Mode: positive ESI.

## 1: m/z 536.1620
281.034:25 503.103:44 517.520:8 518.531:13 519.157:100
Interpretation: Likely siloxane background ion. This scan alone may not settle the call. (p = 0.93). Retention time: 4541 s.

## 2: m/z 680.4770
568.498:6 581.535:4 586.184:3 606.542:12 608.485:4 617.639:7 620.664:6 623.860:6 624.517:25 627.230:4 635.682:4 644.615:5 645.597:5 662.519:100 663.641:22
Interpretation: Best ion formula, uncertain: C42H67NO4P+. This ion alone may not settle the call. Some main peaks are unassigned, so the spectrum may be mixed. Retention time: 4548 s.

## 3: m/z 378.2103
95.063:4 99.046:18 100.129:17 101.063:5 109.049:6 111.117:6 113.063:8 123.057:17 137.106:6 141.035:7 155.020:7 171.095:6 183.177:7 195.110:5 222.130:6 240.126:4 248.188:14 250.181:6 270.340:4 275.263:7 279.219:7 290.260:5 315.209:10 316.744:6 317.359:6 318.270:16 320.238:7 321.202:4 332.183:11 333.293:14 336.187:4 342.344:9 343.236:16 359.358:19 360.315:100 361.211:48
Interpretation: Low-mass fragments fit 137.106 C8H13N2+, 111.117 C8H15+. Formula: undetermined. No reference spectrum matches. Retention time: 4568 s.

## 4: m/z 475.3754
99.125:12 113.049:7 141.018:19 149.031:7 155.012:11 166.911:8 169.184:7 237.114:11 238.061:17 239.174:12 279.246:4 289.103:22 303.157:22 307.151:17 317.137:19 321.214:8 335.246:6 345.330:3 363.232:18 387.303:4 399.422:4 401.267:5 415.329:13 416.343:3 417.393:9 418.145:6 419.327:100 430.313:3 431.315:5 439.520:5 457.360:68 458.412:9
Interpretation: Best ion formula, uncertain: C30H51O4+. Retention time: 4531 s.

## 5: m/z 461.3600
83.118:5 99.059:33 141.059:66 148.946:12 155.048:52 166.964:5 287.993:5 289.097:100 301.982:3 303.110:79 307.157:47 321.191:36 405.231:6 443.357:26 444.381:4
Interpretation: The ion is C29H49O4+. This scan alone may not settle the call. Some main peaks are unassigned, so the spectrum may be mixed. Retention time: 4534 s.

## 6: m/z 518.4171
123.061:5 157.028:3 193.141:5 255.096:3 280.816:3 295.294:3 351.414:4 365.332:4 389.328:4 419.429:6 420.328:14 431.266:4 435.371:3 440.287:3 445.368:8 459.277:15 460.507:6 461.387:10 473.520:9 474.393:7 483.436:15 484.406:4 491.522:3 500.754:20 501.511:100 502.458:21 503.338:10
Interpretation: Best ion formula, uncertain: C32H56NO4+. This scan alone may not settle the call. Some main peaks are unassigned, so the spectrum may be mixed. Retention time: 4539 s.

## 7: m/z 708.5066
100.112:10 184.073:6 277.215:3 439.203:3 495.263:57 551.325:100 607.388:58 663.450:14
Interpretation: Mass differences fit C2H7N to 663.450. Low-mass fragments fit 100.112 C6H14N+. Formula: undetermined. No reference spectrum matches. Retention time: 4544 s.

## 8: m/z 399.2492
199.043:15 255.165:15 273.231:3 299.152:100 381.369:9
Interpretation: The ion is C18H40O7P+. This scan alone may not settle the call. Some main peaks are unassigned, so the spectrum may be mixed. Retention time: 4565 s.

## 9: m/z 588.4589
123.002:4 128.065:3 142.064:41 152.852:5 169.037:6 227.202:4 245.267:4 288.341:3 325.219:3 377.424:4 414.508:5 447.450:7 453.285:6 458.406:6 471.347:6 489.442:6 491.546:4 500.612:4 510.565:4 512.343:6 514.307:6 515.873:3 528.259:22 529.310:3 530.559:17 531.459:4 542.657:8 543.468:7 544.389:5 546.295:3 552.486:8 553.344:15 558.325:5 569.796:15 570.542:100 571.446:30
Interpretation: Best ion formula, uncertain: C36H62NO5+. This scan alone may not settle the call. Some main peaks are unassigned, so the spectrum may be mixed. Retention time: 4560 s.

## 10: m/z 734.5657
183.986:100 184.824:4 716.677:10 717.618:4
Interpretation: The ion is C40H81NO8P+. This scan alone may not settle the call. Retention time: 4583 s.

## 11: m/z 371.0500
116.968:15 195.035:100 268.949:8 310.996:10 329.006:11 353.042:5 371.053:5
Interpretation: Formula candidates: C15H16FN2O4S2+ (score 0.36, explains 93%). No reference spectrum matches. Retention time: 4579 s.

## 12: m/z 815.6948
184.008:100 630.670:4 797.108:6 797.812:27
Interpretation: The ion is C47H96N2O6P+. This scan alone may not settle the call. Retention time: 4573 s.

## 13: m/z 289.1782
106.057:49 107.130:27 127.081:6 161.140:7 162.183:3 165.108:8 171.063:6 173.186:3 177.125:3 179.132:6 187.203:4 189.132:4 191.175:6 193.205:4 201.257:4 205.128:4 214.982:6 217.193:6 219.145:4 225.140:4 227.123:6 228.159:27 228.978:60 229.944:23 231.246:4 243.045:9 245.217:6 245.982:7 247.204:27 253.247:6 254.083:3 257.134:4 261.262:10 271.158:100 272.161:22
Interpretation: Best ion formula, uncertain: C18H25O3+. This scan alone may not settle the call. Some main peaks are unassigned, so the spectrum may be mixed. Retention time: 4569 s.

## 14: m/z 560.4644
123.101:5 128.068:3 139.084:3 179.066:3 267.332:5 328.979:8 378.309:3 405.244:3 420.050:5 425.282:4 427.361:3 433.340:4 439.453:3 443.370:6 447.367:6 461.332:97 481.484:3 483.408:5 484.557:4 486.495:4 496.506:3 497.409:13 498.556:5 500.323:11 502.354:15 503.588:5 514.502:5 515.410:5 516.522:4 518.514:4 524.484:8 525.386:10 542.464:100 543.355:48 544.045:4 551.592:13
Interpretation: The ion is C35H62NO4+. This scan alone may not settle the call. Some main peaks are unassigned, so the spectrum may be mixed. Retention time: 4574 s.

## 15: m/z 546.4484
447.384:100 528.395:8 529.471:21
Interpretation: Best ion formula, uncertain: C34H60NO4+. This scan alone may not settle the call. (p = 0.77). Retention time: 4572 s.

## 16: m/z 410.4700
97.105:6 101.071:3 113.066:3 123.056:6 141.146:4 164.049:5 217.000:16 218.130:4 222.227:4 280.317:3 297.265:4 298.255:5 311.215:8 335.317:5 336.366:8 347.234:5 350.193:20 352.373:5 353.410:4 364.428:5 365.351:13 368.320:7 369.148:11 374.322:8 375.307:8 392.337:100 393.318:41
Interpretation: Best ion formula, uncertain: C28H60N+. Some main peaks are unassigned, so the spectrum may be mixed. Retention time: 4532 s.

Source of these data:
Source: Mus musculus
Acquired on: LTQ Orbitrap Velos
Material: lung
Time: 1 days
Method: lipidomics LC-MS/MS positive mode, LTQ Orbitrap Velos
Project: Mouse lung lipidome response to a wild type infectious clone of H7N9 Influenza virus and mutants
